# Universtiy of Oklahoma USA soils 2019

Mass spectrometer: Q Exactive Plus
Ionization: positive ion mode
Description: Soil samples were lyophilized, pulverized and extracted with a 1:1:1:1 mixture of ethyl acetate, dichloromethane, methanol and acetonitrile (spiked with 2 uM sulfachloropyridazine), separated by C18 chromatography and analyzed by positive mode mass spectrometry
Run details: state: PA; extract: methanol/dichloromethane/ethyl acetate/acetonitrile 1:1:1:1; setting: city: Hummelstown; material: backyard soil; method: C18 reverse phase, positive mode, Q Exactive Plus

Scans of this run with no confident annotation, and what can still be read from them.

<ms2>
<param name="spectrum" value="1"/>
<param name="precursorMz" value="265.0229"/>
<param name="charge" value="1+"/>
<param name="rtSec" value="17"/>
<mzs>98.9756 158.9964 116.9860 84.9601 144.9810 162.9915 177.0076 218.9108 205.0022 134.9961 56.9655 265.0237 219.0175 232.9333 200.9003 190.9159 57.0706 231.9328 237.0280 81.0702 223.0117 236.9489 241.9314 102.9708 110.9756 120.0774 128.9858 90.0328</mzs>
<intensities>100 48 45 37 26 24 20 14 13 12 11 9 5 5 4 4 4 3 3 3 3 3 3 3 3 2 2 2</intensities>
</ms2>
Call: Likely calcium adduct ion: CaC7H13O8+.

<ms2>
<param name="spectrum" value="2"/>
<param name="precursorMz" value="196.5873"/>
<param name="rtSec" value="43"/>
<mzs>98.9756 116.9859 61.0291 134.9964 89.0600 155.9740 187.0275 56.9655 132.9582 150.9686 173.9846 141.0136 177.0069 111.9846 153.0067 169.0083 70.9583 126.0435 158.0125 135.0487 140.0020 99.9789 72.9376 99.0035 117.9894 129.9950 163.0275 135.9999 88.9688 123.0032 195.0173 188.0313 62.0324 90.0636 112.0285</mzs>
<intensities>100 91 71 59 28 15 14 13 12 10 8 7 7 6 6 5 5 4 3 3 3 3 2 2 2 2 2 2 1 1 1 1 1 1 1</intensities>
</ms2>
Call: Formula: undetermined. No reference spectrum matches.

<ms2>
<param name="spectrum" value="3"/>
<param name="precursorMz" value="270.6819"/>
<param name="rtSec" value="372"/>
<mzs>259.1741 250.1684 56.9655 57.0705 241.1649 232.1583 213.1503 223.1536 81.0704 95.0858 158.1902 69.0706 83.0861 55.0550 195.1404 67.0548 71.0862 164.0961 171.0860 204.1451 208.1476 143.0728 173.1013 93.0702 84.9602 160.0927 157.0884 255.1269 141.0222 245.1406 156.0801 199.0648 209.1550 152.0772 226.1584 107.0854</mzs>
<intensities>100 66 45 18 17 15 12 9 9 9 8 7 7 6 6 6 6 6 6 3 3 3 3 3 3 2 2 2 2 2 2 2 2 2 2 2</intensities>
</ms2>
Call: Fragments with one fitting formula: 69.0706 C5H9+, 67.0548 C5H7+, 57.0705 C4H9+. Formula: undetermined. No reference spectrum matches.

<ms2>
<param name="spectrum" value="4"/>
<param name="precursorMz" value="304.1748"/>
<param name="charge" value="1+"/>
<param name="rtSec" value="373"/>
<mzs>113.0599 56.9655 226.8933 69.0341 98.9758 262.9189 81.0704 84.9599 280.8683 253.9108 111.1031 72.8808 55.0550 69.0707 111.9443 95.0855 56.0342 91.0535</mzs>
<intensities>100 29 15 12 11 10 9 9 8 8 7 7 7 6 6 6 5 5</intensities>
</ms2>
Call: Tentatively C=C(C)C(=O)OCCOCCOCCOC(=O)C(=C)C (C14H22O6, [M+NH4]+).
Peak assignments: m/z 113.0599 C6H9O2+; m/z 95.0855 C7H11+; m/z 91.0535 C7H7+; m/z 81.0704 C6H9+; m/z 69.0707 C5H9+; m/z 69.0341 C4H5O+; m/z 55.0550 C4H7+

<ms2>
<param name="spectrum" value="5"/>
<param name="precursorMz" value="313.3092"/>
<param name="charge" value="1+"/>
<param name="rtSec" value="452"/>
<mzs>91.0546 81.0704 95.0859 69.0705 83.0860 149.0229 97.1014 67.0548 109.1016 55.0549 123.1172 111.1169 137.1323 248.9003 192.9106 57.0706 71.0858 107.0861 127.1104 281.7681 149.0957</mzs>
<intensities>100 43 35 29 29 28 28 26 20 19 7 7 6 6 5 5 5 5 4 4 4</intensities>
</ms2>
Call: C20H41O2+; most likely C20H40O2 as [M+H]+. No structure assigned.
Candidates for C20H40O2 [M+H]+, with the chance of each: eicosanoate, CCCCCCCCCCCCCCCCCCCC(=O)O (0.11); [3-methyl-3-(4,8,12-trimethyltridecyl)oxiran-2-yl]methanol, CC(C)CCCC(C)CCCC(C)CCCC1(C)OC1CO (0.06); 3,7,11,15-tetramethylhexadec-2-ene-1,2-diol, CC(CCCC(C)CCCC(C)CCCC(C)C)=C(O)CO (0.04); 1-hydroxyicosan-3-one, CCCCCCCCCCCCCCCCCC(=O)CCO (0.03); none of these (0.76)
Peak assignments: m/z 137.1323 C10H17+; m/z 123.1172 C9H15+; m/z 111.1169 C8H15+; m/z 109.1016 C8H13+; m/z 107.0861 C8H11+; m/z 97.1014 C7H13+; m/z 95.0859 C7H11+; m/z 83.0860 C6H11+; m/z 81.0704 C6H9+; m/z 71.0858 C5H11+; m/z 69.0705 C5H9+; m/z 67.0548 C5H7+; m/z 57.0706 C4H9+; m/z 55.0549 C4H7+

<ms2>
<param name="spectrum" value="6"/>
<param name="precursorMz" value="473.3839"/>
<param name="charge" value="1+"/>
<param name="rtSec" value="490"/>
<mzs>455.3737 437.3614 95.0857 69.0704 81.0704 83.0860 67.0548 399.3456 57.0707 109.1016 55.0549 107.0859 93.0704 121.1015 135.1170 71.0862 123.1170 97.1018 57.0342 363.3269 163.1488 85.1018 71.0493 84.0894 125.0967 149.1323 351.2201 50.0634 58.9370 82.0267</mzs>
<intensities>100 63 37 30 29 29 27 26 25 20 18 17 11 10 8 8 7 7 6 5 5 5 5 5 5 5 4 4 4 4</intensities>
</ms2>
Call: Tentative composition C27H53O6+.
Peak assignments: m/z 455.3737 C27H51O5+ (loss of H2O); m/z 363.3269 C24H43O2+; m/z 163.1488 C12H19+; m/z 149.1323 C11H17+; m/z 135.1170 C10H15+; m/z 125.0967 C8H13O+; m/z 123.1170 C9H15+; m/z 121.1015 C9H13+; m/z 109.1016 C8H13+; m/z 107.0859 C8H11+; m/z 97.1018 C7H13+; m/z 95.0857 C7H11+; m/z 93.0704 C7H9+; m/z 85.1018 C6H13+; m/z 83.0860 C6H11+; m/z 81.0704 C6H9+; m/z 71.0862 C5H11+; m/z 71.0493 C4H7O+; m/z 69.0704 C5H9+; m/z 67.0548 C5H7+; m/z 57.0707 C4H9+; m/z 57.0342 C3H5O+; m/z 55.0549 C4H7+

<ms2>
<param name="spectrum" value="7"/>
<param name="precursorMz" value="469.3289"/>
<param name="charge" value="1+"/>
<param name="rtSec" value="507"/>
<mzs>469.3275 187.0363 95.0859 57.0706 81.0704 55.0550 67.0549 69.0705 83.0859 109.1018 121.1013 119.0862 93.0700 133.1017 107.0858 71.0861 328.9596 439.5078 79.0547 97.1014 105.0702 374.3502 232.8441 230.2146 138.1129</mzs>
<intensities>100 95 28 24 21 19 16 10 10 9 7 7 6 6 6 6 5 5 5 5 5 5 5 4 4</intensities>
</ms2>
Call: Fragments with one fitting formula: 133.1017 C10H13+, 121.1013 C9H13+, 119.0862 C9H11+, 109.1018 C8H13+, 107.0858 C8H11+, 97.1014 C7H13+, 95.0859 C7H11+, 93.0700 C7H9+, 83.0859 C6H11+, 81.0704 C6H9+, 79.0547 C6H7+, 71.0861 C5H11+, 69.0705 C5H9+, 67.0549 C5H7+, 55.0550 C4H7+. Ranked ion formulas (unconfirmed): C23H50O7P+ (score 0.22, explains 86%). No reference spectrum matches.

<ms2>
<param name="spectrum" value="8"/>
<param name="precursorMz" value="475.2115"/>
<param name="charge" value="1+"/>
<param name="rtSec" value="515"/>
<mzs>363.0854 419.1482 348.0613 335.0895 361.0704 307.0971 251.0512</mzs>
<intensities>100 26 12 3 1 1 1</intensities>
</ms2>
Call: Tentative composition C29H31O6+. Likely class: Benzopyrans.
Peak assignments: m/z 419.1482 C25H23O6+ (loss of C4H8); m/z 363.0854 C21H15O6+
